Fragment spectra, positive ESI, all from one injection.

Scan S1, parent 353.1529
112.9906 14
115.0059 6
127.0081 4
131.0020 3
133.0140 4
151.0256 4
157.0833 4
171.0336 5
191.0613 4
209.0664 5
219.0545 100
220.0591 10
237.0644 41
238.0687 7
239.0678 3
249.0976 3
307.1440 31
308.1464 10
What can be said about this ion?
Reads as metal adduct ion. Eluted at 56 s.

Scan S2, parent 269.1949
96.9612 7
117.0914 100 C6H13O2+ loss of C6H16O4
118.0950 6
133.1070 8
135.1022 79 C6H15O3+ loss of C6H14O3
136.1053 9
137.1117 8
137.1280 7
155.9980 9
163.0791 6
184.0335 7
191.0591 5
201.0957 7
207.0571 11
208.9007 6
238.0471 6
239.0051 7
Identity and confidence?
Composition C12H29O6+; not identified further. A better scan would help confirm this. Eluted at 60 s.

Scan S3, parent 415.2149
91.0540 7 C7H7+
92.0563 5
104.0574 7
107.0822 7
115.0517 11 C9H7+
117.0677 5 C9H9+
119.0857 100 C9H11+
120.0878 15
136.0859 6
254.1194 6
263.1322 5
263.8486 6
280.1196 6
281.1320 6 C22H17+ loss of C2H14O6
320.1194 7
343.0321 6
372.0595 5
401.2137 10
What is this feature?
Ion formula probably C24H31O6+. Eluted at 309 s.

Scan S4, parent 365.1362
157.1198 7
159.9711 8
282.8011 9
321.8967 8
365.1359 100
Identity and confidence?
Ion formula probably C20H22NaO5+. A better scan would help confirm this. Eluted at 572 s.

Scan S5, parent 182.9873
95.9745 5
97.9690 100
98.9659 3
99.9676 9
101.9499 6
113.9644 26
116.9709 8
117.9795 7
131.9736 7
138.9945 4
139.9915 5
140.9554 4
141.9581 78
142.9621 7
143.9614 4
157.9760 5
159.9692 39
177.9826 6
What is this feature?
Reads as inorganic or metal-containing ion. Eluted at 597 s.

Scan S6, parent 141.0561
97.9661 1
98.9880 1
101.0219 1 C4H5O3+ loss of C3H4
112.0870 1
117.0203 1
121.0438 1
126.0312 13
127.0344 2
141.0549 100 C7H9O3+ precursor
Identity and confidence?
Tentatively Ethyl maltol, CCc1occc(=O)c1O (C7H8O3, [M+H]+). Eluted at 132 s.

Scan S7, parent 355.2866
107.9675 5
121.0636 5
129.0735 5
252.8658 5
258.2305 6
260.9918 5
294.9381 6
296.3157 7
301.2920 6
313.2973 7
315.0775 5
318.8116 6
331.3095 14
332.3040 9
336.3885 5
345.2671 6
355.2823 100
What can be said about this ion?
Ion formula probably C21H39O4+. A better scan would help confirm this. Eluted at 422 s.

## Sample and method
Organism or sample type: Homo sapiens
Instrument: maXis
Material: skin swab
Study: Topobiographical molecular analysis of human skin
